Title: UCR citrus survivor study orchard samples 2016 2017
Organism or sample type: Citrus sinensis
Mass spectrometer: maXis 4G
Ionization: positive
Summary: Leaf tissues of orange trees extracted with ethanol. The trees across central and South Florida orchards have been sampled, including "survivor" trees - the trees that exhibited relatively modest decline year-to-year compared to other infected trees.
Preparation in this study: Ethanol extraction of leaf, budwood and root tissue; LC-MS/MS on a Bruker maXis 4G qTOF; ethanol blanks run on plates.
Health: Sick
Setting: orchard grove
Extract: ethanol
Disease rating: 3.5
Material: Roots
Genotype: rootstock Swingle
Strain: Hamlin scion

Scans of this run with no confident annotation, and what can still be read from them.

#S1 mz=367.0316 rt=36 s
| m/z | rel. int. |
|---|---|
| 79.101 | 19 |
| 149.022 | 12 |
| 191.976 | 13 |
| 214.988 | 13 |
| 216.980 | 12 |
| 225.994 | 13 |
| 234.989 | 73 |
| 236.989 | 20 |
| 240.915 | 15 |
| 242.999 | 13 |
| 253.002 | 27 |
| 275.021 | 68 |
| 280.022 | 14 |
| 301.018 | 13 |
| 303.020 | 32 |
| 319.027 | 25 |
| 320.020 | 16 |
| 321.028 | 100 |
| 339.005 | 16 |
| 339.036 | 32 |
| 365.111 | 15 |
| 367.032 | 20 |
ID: Ranked ion formulas (unconfirmed): C11H12N4NaO7S+ (score 0.09, explains 84%). Precursor loses CO to 339.036, CH2O2 to 321.028, CH4S to 319.027, C5H8O4 to 234.989.

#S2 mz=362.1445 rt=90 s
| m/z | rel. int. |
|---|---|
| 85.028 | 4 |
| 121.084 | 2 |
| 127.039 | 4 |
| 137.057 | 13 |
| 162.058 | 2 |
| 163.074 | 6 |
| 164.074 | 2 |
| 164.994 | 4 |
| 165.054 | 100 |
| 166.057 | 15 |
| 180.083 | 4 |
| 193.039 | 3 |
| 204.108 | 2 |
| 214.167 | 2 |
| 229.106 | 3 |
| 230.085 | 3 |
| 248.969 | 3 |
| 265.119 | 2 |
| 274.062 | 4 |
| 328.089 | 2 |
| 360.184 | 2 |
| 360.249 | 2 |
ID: Ion formula probably C15H24NO9+. Another ion of the same compound would help confirm this.
Annotated peaks: 165.054 C9H9O3+ (loss of C6H15NO6) | 163.074 C10H11O2+ (loss of C5H13NO7)

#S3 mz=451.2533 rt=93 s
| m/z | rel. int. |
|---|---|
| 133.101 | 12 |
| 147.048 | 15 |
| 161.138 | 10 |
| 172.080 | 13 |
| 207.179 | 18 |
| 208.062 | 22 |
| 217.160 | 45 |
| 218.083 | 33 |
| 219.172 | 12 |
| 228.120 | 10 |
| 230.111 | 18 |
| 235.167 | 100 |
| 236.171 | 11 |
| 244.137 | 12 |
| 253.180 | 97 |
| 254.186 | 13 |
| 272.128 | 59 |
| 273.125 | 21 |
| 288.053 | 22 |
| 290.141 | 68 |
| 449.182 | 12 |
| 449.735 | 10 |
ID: Low-mass fragments fit 161.138 C6H17N4O+, 133.101 C10H13+.

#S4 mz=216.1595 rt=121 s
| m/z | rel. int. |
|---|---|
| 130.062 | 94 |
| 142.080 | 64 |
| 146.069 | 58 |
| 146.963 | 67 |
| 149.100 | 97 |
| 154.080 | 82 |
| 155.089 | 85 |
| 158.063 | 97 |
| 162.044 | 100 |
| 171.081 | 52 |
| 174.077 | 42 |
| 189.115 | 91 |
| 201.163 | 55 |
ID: Ion formula probably C11H22NO3+. A better scan would help confirm this. Much of the strong signal is not assigned to this ion.

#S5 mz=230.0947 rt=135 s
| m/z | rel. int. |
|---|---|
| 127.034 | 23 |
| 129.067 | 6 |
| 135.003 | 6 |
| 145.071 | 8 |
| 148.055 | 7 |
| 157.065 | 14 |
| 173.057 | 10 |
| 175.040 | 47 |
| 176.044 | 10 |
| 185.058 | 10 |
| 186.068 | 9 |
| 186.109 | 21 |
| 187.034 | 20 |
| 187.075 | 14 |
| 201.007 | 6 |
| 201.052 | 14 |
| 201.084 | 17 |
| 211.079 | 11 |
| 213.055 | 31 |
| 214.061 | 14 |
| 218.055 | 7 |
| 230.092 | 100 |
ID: Ion formula C9H16N3O2S+; adduct and structure open. A better scan would help confirm this.

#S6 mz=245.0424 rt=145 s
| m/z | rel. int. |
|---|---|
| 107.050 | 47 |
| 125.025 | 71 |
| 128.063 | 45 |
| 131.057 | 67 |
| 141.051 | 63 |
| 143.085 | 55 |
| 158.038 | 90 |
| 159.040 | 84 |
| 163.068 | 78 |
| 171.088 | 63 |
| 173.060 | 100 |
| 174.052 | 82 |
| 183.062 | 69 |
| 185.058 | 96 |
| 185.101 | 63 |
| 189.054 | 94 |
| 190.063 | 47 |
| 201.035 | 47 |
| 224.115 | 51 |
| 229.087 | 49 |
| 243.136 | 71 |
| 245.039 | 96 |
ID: Ion formula probably C11H10NaO5+. Another ion of the same compound would help confirm this.

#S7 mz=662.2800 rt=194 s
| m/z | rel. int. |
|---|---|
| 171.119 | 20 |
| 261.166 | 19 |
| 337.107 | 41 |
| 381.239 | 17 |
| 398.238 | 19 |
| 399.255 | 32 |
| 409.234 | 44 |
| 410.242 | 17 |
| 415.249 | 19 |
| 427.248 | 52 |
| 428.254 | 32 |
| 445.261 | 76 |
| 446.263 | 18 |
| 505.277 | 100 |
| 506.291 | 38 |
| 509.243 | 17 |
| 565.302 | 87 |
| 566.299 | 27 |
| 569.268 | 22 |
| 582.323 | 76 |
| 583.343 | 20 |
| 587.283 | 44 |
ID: Ion formula probably C30H48NO13S+. A better scan would help confirm this.
Annotated peaks: 587.283 C29H47O10S+ (loss of CHNO3) | 582.323 C30H48NO10+ (loss of SO3) | 565.302 C30H45O10+ (loss of H3NO3S) | 509.243 C23H41O10S+ (loss of C7H7NO3) | 506.291 C28H44NO5S+ (loss of C2H4O8) | 505.277 C28H41O8+ (loss of C2H7NO5S) | 410.242 C18H36NO9+ | 381.239 C25H33O3+

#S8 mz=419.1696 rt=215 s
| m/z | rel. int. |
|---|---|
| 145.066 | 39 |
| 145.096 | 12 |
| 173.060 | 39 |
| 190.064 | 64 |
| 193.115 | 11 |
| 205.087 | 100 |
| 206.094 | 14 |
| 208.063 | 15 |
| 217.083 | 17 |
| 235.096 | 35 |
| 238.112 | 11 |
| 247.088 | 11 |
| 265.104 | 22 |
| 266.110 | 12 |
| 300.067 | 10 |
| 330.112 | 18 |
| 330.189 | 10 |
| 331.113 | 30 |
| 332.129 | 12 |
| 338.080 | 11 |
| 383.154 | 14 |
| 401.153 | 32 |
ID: [M+H]+ of C22H26O8; best candidate, uncertain: syringaresinol, COc1cc(C2OCC3C(c4cc(OC)c(O)c(OC)c4)OCC23)cc(OC)c1O. Class: Furanoid lignans.
Ranked candidates for C22H26O8 [M+H]+: syringaresinol, COc1cc(C2OCC3C(c4cc(OC)c(O)c(OC)c4)OCC23)cc(OC)c1O: 0.56 | COc1cc(CC2COC(c3ccc(O)c(OC)c3)C2(O)COC(C)=O)ccc1O: 0.08 | none of these: 0.36
Annotated peaks: 235.096 C13H15O4+ (loss of C9H12O4) | 205.087 C12H13O3+ | 173.060 C11H9O2+

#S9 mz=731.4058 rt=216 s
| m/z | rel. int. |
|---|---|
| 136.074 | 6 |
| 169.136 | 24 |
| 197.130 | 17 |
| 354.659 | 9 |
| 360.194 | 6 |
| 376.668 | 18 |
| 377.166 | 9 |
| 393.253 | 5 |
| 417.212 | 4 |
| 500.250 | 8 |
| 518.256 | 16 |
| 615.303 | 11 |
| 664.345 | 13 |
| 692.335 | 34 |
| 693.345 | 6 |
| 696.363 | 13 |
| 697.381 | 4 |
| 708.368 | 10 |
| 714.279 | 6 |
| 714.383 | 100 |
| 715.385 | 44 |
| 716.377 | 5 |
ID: Ion C35H55N8O9+, likely [M+NH4]+ of C35H51N7O9; structure open.
Ranked candidates for C35H51N7O9 [M+NH4]+: CC(C)C1NC(=O)C2CCCN2C(=O)C(C(C)C)NC(=O)C2CCCN2C(=O)C(C(C)O)NC(=O)CNC(=O)C(Cc2ccc(O)cc2)NC1=O (in silico): 0.10 | none of these: 0.90
Annotated peaks: 714.383 C35H52N7O9+ (loss of NH3) | 664.345 C34H46N7O7+ (loss of CH9NO2) | 518.256 C20H36N7O9+ | 197.130 C10H17N2O2+

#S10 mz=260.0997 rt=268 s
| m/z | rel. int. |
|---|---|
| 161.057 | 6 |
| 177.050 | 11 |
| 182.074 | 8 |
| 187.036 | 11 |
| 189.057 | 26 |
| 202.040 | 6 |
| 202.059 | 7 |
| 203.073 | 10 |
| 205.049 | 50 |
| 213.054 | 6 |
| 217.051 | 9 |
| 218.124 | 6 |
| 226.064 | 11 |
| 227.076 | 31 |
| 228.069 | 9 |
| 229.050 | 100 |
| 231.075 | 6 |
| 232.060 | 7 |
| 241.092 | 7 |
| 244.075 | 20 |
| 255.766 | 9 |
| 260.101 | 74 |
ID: Ion formula probably C15H15O4+. What was isolated is the M+1 isotope of that ion.

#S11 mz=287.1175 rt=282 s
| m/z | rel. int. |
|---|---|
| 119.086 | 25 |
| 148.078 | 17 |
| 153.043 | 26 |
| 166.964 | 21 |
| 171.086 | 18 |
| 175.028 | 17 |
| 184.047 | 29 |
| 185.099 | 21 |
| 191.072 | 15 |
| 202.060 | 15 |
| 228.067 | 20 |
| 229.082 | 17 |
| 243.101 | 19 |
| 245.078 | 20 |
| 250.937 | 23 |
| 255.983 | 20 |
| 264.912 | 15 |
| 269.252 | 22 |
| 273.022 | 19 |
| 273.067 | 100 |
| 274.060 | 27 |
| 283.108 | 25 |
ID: Low-mass fragments fit 171.086 C6H11N4O2+, 119.086 C9H11+.

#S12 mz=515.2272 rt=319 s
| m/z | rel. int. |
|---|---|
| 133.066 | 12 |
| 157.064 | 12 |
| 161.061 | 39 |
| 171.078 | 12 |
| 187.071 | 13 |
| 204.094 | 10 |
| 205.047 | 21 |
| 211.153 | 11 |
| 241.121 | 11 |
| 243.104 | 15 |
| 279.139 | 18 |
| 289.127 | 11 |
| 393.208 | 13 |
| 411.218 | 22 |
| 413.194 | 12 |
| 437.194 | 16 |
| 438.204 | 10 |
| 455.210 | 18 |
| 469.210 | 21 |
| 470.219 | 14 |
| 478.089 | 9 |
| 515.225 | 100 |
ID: Ion formula probably C28H35O9+.
Annotated peaks: 515.225 C28H35O9+ (precursor) | 455.210 C26H31O7+ (loss of C2H4O2) | 437.194 C26H29O6+ (loss of C2H6O3) | 413.194 C24H29O6+ (loss of C4H6O3) | 411.218 C25H31O5+ (loss of C3H4O4) | 393.208 C25H29O4+ (loss of C3H6O5) | 289.127 C13H21O7+ | 279.139 C19H19O2+ | 243.104 C15H15O3+ | 241.121 C16H17O2+ | 161.061 C10H9O2+ | 157.064 C11H9O+ | 133.066 C9H9O+

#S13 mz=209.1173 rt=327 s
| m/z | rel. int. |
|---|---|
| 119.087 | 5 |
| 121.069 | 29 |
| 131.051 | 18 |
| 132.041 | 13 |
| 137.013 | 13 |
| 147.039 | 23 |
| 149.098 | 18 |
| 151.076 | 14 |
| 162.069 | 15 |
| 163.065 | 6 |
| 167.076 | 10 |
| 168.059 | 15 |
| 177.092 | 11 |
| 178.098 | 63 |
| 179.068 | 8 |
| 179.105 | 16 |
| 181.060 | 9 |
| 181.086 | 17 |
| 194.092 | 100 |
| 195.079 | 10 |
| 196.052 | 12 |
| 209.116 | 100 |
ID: Ion C12H17O3+, likely [M+H]+ of C12H16O3; structure open.

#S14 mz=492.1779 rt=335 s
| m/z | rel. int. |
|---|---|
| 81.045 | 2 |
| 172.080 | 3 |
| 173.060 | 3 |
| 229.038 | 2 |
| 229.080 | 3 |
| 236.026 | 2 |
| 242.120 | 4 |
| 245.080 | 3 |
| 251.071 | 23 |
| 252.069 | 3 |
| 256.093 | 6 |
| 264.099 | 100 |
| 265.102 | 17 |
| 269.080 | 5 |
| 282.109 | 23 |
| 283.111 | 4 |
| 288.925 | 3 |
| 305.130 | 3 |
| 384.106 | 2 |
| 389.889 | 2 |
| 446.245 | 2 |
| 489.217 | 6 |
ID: Ranked ion formulas (unconfirmed): C24H31NO8P+ (score 0.10, explains 86%).

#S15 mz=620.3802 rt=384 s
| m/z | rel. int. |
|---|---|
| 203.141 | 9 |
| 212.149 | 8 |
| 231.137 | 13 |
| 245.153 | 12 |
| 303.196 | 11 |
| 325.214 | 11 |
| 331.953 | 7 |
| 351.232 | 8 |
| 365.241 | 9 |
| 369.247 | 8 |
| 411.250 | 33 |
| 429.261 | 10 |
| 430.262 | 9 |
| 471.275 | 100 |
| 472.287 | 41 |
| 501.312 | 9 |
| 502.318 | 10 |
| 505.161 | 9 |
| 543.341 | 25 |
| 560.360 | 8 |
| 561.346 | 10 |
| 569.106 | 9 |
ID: Ranked ion formulas (unconfirmed): C34H54NO9+ (score 0.21, explains 84%).

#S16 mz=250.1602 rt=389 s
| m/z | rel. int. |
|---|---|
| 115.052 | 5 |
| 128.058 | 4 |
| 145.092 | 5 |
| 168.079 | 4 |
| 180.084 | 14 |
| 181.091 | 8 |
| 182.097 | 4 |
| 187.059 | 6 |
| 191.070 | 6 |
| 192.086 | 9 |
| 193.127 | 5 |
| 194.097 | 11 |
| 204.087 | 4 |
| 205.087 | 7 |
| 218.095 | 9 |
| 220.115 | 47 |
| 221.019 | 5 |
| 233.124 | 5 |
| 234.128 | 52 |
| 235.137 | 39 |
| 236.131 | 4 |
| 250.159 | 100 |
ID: Ion formula probably C18H20N+. A better scan would help confirm this.

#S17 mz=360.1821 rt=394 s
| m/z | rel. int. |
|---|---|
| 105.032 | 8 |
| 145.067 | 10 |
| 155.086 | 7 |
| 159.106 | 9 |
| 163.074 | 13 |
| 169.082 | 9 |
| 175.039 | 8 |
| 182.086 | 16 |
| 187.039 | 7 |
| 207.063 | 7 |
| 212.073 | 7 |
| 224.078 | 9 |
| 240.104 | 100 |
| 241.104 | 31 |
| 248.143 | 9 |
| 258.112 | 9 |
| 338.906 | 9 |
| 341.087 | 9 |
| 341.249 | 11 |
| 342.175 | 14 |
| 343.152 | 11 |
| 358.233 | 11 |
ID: Ion C20H26NO5+, likely [M+H]+ of C20H25NO5; structure open. A better scan would help confirm this.
Annotated peaks: 343.152 C20H23O5+ (loss of NH3) | 258.112 C15H16NO3+ (loss of C5H10O2) | 248.143 C18H18N+ (loss of C2H8O5) | 240.104 C15H14NO2+ (loss of C5H12O3) | 212.073 C13H10NO2+ (loss of C7H16O3) | 187.039 C11H7O3+ (loss of C9H19NO2) | 175.039 C10H7O3+ (loss of C10H19NO2) | 163.074 C10H11O2+ (loss of C10H15NO3) | 155.086 C12H11+ | 105.032 C7H5O+

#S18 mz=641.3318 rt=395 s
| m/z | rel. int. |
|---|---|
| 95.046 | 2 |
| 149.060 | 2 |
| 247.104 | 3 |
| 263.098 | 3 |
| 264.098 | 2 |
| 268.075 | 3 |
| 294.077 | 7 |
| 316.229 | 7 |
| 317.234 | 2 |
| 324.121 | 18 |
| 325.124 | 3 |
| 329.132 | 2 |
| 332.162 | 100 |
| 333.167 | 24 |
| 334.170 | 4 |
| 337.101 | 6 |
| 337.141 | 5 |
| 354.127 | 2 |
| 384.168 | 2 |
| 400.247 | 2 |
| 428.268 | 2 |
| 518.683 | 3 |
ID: [2M+Na]+ of C20H23NO2; best candidate, uncertain: Hortiamide, CC(C)=CCOc1ccc(CCNC(=O)c2ccccc2)cc1. Class: Benzene and substituted derivatives. Another ion of the same compound would help confirm this.
Annotated peaks: 316.229 C20H30NO2+ | 294.077 C17H12NO4+

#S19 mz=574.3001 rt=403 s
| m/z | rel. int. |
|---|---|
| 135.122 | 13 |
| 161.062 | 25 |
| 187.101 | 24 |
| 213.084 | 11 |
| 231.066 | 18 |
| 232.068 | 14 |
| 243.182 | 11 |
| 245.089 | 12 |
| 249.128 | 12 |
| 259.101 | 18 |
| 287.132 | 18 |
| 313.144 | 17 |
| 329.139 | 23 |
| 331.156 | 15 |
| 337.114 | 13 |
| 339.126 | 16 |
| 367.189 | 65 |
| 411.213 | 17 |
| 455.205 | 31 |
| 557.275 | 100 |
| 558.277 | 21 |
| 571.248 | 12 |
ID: Ion formula probably C31H44NO9+. Another ion of the same compound would help confirm this.
Annotated peaks: 557.275 C31H41O9+ (loss of NH3) | 455.205 C26H31O7+ (loss of C5H13NO2) | 367.189 C23H27O4+ | 339.126 C20H19O5+ | 331.156 C19H23O5+ | 329.139 C19H21O5+ | 313.144 C19H21O4+ | 287.132 C10H23O9+ | 259.101 C8H19O9+ | 249.128 C18H17O+ | 245.089 C7H17O9+ | 232.068 C5H14NO9+ | 231.066 C13H11O4+

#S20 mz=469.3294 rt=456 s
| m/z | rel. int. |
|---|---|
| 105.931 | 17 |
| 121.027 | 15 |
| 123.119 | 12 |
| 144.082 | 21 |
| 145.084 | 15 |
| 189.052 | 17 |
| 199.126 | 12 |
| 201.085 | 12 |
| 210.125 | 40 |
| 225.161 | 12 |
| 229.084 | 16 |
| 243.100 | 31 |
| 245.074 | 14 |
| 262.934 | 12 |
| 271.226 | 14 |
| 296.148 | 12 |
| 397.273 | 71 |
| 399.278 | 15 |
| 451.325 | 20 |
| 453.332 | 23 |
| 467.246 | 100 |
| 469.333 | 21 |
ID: Ion formula probably C30H45O4+. A better scan would help confirm this. Much of the strong signal is not assigned to this ion.

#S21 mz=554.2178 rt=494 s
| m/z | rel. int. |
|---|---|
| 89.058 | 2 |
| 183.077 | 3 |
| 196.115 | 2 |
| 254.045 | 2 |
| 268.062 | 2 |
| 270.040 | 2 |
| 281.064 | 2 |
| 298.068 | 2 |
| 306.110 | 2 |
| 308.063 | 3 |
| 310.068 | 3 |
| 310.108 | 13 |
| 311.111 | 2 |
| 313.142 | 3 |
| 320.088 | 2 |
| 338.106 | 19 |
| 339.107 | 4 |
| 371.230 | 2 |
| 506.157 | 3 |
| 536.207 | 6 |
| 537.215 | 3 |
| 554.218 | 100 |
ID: Ranked ion formulas (unconfirmed): C25H36N3O9S+ (score 0.12, explains 100%). Precursor loses H2O to 536.207.

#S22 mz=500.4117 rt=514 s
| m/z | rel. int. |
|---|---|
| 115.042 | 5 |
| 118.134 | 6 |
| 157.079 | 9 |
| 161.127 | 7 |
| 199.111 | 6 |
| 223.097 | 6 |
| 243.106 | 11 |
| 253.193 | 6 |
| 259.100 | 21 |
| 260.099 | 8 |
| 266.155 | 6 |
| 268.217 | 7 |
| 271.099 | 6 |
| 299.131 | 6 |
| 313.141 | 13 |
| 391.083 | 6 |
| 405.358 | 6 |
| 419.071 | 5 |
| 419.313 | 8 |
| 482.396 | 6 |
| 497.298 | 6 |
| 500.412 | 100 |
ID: Low-mass fragments fit 118.134 C5H16N3+.
